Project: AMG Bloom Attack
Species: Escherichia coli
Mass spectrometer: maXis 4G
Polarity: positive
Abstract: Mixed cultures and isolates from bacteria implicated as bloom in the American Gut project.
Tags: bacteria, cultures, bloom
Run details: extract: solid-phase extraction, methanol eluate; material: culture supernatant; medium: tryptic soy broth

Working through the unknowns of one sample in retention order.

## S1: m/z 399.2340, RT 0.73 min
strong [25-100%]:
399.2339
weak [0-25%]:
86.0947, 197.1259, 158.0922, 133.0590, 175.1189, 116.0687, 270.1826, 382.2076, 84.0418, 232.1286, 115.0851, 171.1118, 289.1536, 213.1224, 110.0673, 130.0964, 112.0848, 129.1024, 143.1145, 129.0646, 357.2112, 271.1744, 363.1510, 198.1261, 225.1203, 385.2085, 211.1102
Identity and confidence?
Likely Pyroglutamylisoleucylarginine, CCC(C)C(NC(=O)C1CCC(=O)N1)C(=O)NC(CCCN=C(N)N)C(=O)O or a close isomer (C17H30N6O5, [M+H]+). Likely class: Polypeptides. Confidence 0.74.
Ranked candidates for C17H30N6O5 [M+H]+: CC(C)CC(NC(=O)C1CCC(=O)N1)C(=O)NC(CCCN=C(N)N)C(=O)O 13%; Pyroglutamylisoleucylarginine, CCC(C)C(NC(=O)C1CCC(=O)N1)C(=O)NC(CCCN=C(N)N)C(=O)O 5%; other 82%

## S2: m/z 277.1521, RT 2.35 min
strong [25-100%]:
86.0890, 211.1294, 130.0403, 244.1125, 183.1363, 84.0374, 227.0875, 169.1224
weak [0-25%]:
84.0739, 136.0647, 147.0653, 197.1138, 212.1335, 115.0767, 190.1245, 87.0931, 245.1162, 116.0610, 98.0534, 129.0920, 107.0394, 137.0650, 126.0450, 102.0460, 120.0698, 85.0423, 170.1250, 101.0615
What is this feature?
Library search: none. No confident formula. By mass alone: 129.0920 C7H13O2+, 115.0767 C6H11O2+.

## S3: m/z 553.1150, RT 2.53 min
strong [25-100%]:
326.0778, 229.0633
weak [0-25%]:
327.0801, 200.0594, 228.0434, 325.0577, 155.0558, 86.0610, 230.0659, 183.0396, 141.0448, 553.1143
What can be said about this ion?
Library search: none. Tentative formulas, best first: C19H25N2O17+ (score 0.15, explains 100%).

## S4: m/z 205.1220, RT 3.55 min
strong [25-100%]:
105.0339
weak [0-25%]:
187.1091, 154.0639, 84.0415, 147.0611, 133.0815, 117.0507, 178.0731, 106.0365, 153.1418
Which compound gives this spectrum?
Best ion formula, uncertain: C13H17O2+. Confidence 0.69.

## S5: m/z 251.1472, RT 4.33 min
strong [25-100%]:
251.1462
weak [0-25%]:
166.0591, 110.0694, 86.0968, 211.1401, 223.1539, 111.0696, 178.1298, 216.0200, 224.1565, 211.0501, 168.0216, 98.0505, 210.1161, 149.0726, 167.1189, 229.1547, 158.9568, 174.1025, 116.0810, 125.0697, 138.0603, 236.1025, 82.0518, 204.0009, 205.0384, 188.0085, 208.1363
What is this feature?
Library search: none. No confident formula. By mass alone: 167.1189 C9H15N2O+, 86.0968 C5H12N+. Often a marker: 86.0968 (leucine or isoleucine immonium); isomers are possible.

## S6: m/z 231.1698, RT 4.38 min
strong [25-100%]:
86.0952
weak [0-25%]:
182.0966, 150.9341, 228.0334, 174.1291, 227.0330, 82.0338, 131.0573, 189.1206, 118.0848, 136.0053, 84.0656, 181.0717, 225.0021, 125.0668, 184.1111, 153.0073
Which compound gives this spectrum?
Likely ValylIsoleucine, CCC(C)C(NC(=O)C(N)C(C)C)C(=O)O or a close isomer (C11H22N2O3, [M+H]+). Likely class: Carboxylic acids and derivatives. This scan alone may not settle the call. Confidence 0.72.

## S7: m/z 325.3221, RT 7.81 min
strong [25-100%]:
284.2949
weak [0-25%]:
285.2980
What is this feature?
Best ion formula, uncertain: C20H41N2O+. Another ion of the same compound would help confirm this. Confidence 0.68.

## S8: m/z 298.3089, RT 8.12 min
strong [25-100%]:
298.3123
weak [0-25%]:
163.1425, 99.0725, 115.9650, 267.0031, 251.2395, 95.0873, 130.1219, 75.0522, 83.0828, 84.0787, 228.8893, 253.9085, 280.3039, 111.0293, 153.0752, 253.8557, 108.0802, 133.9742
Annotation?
Best ion formula, uncertain: C19H40NO+. This scan alone may not settle the call.

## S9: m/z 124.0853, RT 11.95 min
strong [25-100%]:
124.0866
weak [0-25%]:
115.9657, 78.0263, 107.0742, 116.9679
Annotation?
Likely inorganic or metal-containing ion. This scan alone may not settle the call. Confidence 0.77.
